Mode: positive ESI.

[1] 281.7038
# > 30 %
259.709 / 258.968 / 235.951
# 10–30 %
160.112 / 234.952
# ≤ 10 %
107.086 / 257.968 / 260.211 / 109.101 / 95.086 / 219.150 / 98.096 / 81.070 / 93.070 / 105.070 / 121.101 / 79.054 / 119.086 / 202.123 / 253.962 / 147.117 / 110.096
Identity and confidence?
Small ions: 81.070 C6H9+. Retention 7.8 min.

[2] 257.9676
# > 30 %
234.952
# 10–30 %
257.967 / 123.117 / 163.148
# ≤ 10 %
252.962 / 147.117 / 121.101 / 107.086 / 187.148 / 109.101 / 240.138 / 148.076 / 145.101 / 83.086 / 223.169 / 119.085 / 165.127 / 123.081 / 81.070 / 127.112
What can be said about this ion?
No confident match or formula. Retention 7.7 min.

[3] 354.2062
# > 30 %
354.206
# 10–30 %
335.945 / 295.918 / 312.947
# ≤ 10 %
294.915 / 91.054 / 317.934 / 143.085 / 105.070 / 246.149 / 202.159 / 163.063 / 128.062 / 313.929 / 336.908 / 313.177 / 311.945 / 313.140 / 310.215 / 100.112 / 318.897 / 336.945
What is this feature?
Best ion formula, uncertain: C22H28NO3+. Retention 8.2 min.

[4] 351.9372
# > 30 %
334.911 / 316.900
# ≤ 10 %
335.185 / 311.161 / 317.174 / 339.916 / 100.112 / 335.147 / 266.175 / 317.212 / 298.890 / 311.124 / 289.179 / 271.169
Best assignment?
Reads as inorganic or metal-containing ion. This scan alone may not settle the call. Retention 8.2 min.

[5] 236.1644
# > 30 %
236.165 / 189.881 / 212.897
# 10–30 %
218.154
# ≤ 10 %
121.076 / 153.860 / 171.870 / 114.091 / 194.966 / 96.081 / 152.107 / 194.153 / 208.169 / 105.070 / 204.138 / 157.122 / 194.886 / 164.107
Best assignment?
Best ion formula, uncertain: C14H22NO2+. Retention 7.5 min.

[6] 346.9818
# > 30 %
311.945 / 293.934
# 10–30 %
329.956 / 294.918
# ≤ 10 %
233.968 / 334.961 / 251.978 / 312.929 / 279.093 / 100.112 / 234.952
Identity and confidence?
Reads as inorganic or metal-containing ion. Retention 8.0 min.

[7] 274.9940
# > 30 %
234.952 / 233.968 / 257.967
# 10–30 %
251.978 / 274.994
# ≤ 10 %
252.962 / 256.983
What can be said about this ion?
Reads as inorganic or metal-containing ion. Retention 8.0 min.

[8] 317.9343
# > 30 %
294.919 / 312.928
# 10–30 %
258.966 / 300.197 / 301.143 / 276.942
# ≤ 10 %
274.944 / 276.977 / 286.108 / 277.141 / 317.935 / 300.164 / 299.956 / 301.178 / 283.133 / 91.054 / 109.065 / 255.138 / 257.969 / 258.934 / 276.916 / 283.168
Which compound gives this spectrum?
Reads as inorganic or metal-containing ion. Retention 8.0 min.

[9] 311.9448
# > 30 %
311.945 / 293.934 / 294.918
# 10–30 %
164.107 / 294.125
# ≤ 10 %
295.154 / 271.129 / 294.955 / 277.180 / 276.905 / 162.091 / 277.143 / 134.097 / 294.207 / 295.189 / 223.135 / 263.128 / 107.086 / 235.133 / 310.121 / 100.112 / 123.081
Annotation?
Reads as inorganic or metal-containing ion. Retention 7.5 min.

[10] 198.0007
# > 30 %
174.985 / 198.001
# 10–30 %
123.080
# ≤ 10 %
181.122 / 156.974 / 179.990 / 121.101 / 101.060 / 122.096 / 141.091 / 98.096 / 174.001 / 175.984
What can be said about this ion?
Reads as metal adduct ion. Retention 8.0 min.

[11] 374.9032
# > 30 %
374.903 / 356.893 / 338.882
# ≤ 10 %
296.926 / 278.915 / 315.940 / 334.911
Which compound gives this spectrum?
Reads as inorganic or metal-containing ion. Retention 8.0 min.

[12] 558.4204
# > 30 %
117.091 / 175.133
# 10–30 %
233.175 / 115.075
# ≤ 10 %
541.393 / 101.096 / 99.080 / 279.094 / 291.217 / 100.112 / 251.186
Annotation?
[M+NH4]+ of C27H56O10; best candidate, uncertain: PPG (9), CC(O)COC(C)COC(C)COC(C)COC(C)COC(C)COC(C)COC(C)COC(C)CO. Class: Organooxygen compounds. Retention 8.0 min.
Annotated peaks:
  541.393: C27H57O10+
  233.175: C12H25O4+
  175.133: C9H19O3+
  117.091: C6H13O2+
  115.075: C6H11O2+
Possible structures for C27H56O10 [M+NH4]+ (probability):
  PPG (9), CC(O)COC(C)COC(C)COC(C)COC(C)COC(C)COC(C)COC(C)COC(C)CO: 67%
  other: 33%

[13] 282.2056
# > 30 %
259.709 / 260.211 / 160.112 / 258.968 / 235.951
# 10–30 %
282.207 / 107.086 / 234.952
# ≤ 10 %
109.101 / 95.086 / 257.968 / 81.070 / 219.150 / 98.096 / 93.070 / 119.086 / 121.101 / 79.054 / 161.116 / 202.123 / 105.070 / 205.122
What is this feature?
Small ions: 121.101 C9H13+, 119.086 C9H11+, 109.101 C8H13+, 107.086 C8H11+, 98.096 C6H12N+, 95.086 C7H11+, 93.070 C7H9+, 81.070 C6H9+, 79.054 C6H7+. Retention 7.8 min.

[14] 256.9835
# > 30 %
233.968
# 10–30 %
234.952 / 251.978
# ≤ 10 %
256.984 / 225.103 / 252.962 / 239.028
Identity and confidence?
Reads as inorganic or metal-containing ion. Retention 8.0 min.

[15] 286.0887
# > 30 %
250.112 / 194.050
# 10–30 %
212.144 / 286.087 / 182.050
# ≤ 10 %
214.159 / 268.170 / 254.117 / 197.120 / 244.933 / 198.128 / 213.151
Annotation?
Ion C11H17ClN5S+, likely [M+H]+ of C11H16ClN5S; structure open. Retention 7.5 min.
Annotated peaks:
  286.087: C11H17ClN5S+ (precursor)
  254.117: C11H17ClN5+
  250.112: C11H16N5S+
  194.050: C7H8N5S+
  182.050: C6H8N5S+

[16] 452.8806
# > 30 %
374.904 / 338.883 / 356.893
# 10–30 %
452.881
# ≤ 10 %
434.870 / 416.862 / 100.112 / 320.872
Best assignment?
Reads as inorganic or metal-containing ion. Retention 7.7 min.

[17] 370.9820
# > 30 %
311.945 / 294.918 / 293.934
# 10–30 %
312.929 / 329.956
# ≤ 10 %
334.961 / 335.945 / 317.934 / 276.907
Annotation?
Reads as inorganic or metal-containing ion. Retention 7.5 min.

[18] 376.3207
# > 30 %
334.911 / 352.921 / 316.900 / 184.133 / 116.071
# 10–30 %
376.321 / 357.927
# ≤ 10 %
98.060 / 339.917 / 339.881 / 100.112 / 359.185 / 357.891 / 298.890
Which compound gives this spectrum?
Small ions: 116.071 C5H10NO2+, 98.060 C5H8NO+. Retention 8.2 min.

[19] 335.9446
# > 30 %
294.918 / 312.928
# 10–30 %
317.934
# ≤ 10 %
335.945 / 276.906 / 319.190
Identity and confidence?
Reads as inorganic or metal-containing ion. Retention 8.0 min.

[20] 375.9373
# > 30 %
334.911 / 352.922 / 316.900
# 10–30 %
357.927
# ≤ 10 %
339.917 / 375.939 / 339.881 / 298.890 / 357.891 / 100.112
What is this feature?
Reads as inorganic or metal-containing ion. Retention 7.5 min.

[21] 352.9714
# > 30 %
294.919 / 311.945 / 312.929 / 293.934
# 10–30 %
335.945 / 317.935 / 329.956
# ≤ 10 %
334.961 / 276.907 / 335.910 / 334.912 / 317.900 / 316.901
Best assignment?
Reads as inorganic or metal-containing ion. Retention 7.6 min.

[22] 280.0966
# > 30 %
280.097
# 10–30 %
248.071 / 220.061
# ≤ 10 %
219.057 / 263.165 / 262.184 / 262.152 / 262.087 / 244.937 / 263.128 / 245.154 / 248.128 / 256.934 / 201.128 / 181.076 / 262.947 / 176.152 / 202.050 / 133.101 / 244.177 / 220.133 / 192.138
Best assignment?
Best ion formula, uncertain: C17H14NO3+. Retention 7.6 min.

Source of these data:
Source given for the study: environmental samples
Mass spectrometer: Q Exactive
Method: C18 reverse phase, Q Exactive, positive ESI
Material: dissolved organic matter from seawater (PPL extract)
Extract: solid phase extraction (PPL), methanol
Dataset: Lab ETNP 2017 and 2018
MassIVE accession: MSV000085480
